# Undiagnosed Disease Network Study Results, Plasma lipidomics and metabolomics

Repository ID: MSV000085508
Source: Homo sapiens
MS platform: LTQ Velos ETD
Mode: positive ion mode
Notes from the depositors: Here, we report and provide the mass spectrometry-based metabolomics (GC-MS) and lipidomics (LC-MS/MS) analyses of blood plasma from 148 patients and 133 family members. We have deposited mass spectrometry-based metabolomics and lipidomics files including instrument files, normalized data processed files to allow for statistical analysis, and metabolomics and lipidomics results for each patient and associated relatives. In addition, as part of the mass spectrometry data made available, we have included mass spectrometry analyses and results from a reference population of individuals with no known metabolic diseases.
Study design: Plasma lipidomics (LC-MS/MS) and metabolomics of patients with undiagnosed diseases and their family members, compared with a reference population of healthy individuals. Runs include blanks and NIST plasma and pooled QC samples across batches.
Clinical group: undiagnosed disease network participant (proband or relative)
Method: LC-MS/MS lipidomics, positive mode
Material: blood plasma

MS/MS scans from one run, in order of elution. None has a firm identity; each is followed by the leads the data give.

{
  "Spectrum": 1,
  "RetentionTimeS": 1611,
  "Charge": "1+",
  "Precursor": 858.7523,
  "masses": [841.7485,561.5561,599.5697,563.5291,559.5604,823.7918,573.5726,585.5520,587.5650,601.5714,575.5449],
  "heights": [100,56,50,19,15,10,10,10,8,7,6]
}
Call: Tentative composition C54H100NO6+.

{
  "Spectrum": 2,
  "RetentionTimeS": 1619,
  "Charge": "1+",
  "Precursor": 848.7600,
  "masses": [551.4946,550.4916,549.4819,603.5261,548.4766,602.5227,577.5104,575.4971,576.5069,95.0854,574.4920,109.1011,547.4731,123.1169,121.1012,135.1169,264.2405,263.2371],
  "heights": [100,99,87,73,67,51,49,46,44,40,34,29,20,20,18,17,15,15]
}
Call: Ion formula C53H100NO6+; adduct and structure open. What was isolated is the M+2 isotope of that ion.

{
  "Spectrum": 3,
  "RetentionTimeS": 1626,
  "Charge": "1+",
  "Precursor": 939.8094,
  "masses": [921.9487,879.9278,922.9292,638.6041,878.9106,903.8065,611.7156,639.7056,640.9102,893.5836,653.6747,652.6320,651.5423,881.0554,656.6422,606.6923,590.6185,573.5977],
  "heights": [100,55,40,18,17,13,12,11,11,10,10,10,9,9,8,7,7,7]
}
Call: Ion formula C59H107N2O6+; adduct and structure open. Another ion of the same compound would help confirm this. Some main peaks are unassigned, so the spectrum may be mixed.
